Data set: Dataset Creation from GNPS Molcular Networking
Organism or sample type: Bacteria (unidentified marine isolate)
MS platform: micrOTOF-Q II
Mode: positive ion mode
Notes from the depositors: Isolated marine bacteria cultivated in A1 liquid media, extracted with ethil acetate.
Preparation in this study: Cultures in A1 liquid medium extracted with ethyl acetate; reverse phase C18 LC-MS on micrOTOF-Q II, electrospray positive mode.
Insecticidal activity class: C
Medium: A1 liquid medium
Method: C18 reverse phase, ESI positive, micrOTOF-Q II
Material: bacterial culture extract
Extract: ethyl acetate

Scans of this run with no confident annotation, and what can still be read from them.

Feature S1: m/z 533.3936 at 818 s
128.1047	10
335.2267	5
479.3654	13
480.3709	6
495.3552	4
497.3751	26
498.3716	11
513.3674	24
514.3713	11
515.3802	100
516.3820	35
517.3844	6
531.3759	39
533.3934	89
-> Likely formula C31H52N2O5 ([M+H]+, ion C31H53N2O5+).
Assigned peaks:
  m/z 128.1047 C7H14NO+
  m/z 479.3654 C31H47N2O2+ (3 H2O lost)
  m/z 497.3751 C31H49N2O3+ (2 H2O lost)
  m/z 515.3802 C31H51N2O4+ (H2O lost)
  m/z 533.3934 precursor
Ranked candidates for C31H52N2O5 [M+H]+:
  CC(=O)NCCCCCNC(=O)CCC(C)C1CCC2C3C(=O)CC4CC(O)CCC4(C)C3CC(O)C12C (in silico) 19%
  something else 81%

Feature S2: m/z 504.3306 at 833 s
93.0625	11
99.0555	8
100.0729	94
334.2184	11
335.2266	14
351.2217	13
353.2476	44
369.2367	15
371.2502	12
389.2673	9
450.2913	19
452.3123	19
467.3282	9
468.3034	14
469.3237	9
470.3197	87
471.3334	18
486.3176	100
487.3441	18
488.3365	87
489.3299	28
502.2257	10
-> Precursor loses H2O to 486.3176. Fragments with one fitting formula: 99.0555 C4H7N2O+.

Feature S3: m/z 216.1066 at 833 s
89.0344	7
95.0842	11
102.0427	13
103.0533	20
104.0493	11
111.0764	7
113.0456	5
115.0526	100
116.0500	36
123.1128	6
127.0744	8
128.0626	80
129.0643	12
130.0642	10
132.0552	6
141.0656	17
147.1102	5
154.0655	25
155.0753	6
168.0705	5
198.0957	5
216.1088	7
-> Candidate ion formulas, none certain: C10H18NO2S+, score 0.16.

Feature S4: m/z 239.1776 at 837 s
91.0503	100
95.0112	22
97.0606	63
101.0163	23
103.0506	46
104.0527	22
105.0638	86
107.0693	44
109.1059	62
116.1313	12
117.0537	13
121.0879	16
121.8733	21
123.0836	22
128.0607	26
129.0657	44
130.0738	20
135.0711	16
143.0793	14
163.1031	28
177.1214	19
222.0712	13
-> Unassigned.

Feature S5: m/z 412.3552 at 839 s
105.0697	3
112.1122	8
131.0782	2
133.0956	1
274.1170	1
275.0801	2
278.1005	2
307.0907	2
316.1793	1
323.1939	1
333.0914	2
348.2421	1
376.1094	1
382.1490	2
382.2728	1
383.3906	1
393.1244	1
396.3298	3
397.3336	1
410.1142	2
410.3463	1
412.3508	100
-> Fragments with one fitting formula: 112.1122 C7H14N+, 105.0697 C8H9+.

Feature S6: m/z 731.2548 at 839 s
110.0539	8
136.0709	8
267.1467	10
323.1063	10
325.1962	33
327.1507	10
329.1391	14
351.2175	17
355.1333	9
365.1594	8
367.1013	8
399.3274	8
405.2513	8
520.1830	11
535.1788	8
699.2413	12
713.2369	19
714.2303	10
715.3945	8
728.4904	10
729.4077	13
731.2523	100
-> Precursor loses NH3 to 714.2303, H2O to 713.2369. Candidate ion formulas, none certain: C37H39N4O12+, score 0.18.

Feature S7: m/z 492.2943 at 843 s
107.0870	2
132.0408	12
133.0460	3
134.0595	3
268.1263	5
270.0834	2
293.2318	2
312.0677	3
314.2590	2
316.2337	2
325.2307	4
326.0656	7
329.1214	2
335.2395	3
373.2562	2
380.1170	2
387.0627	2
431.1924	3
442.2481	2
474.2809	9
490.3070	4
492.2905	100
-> Best ion formula, uncertain: C27H42NO7+.

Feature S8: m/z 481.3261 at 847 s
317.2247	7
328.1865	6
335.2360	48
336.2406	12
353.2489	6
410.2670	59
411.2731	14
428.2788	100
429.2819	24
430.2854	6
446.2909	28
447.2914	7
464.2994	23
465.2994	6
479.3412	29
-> Likely formula C26H41NO6 ([M+NH4]+, ion C26H45N2O6+).
Assigned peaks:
  m/z 317.2247 C24H29+
  m/z 335.2360 C24H31O+
  m/z 353.2489 C24H33O2+
  m/z 410.2670 C26H36NO3+ (H9NO3 lost)
  m/z 428.2788 C26H38NO4+ (2 H2O + NH3 lost)
  m/z 446.2909 C26H40NO5+ (H2O + NH3 lost)
  m/z 464.2994 C26H42NO6+ (NH3 lost)
Ranked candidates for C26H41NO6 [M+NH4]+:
  7-oxo-glycodeoxycholate, CC(CCC(=O)NCC(=O)O)C1CCC2C3C(=O)CC4CC(O)CCC4(C)C3CC(O)C12C 23%
  something else 77%

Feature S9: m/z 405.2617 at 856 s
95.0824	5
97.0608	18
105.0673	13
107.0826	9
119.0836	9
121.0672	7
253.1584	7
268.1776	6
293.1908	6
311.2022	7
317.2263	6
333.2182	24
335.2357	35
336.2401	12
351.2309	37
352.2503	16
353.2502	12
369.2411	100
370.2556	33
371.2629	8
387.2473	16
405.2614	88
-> Likely formula C24H36O5 ([M+H]+, ion C24H37O5+).
Assigned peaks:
  m/z 119.0836 C9H11+
  m/z 293.1908 C21H25O+
  m/z 311.2022 C21H27O2+ (C3H10O3 lost)
  m/z 333.2182 C24H29O+ (H8O4 lost)
  m/z 351.2309 C24H31O2+ (3 H2O lost)
  m/z 369.2411 C24H33O3+ (2 H2O lost)
  m/z 387.2473 C24H35O4+ (H2O lost)
  m/z 405.2614 precursor
Ranked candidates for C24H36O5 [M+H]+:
  2beta,3beta-Dihydroxy-6-oxo-5alpha-chol-7-en-24-oic acid, CC(CCC(=O)O)C1CCC2C3=CC(=O)C4CC(O)C(O)CC4(C)C3CCC21C 20%
  7alpha,12alpha-dihydroxy-3-oxochol-4-en-24-oate, CC(CCC(=O)O)C1CCC2C3C(O)CC4=CC(=O)CCC4(C)C3CC(O)C12C 4%
  CC(CCC(=O)O)C1CCC2C3C(=O)CC4=CC(O)CC(O)C4(C)C3CCC12C 4%
  something else 72%

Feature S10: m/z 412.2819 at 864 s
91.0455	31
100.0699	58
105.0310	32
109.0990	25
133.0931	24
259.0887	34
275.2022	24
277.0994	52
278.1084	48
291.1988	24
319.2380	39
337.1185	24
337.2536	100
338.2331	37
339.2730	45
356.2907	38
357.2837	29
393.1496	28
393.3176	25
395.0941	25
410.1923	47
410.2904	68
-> The ion is C26H38NO3+. May be an in-source fragment. Some main peaks are unassigned, so the spectrum may be mixed.

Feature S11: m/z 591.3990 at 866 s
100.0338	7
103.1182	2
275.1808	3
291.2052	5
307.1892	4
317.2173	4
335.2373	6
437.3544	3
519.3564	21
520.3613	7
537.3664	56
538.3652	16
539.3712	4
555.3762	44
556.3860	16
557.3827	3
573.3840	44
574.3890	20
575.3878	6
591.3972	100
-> Precursor loses H2O to 573.3840, 2 H2O to 555.3762, 3 H2O to 537.3664. Candidate ion formulas, none certain: C33H55N2O7+, score 0.10.

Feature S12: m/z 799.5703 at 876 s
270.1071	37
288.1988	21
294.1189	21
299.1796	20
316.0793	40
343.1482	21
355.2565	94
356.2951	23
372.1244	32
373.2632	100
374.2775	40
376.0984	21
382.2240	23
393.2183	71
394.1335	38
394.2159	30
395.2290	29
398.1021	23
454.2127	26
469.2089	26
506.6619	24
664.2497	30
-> The ion is C48H79O9+. Another ion of the same compound would help confirm this.

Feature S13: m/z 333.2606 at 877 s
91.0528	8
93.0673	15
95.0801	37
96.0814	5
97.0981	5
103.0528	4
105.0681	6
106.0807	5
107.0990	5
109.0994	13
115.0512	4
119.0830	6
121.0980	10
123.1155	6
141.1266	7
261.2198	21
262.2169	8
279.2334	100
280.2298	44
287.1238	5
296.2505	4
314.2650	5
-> Best ion formula, uncertain: C18H37O5+. This spectrum alone may not be enough to confirm it.
Assigned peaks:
  m/z 91.0528 C7H7+
  m/z 103.0528 C8H7+
  m/z 105.0681 C8H9+
  m/z 109.0994 C8H13+
  m/z 123.1155 C9H15+
  m/z 141.1266 C9H17O+
  m/z 261.2198 C18H29O+ (H8O4 lost)
  m/z 279.2334 C18H31O2+ (3 H2O lost)

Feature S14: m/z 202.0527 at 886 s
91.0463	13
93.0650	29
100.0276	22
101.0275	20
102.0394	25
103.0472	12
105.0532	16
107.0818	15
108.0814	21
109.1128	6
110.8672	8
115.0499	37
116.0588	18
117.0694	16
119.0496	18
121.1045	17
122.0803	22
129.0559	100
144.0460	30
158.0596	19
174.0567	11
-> Precursor loses CO to 174.0567. Fragments with one fitting formula: 108.0814 C7H10N+.

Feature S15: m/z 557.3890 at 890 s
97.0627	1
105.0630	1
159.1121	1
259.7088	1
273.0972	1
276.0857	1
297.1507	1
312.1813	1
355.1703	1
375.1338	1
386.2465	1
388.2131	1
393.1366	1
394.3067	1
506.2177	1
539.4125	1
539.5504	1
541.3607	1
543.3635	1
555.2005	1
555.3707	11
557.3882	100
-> The ion is C31H54N2NaO5+. Another ion of the same compound would help confirm this.
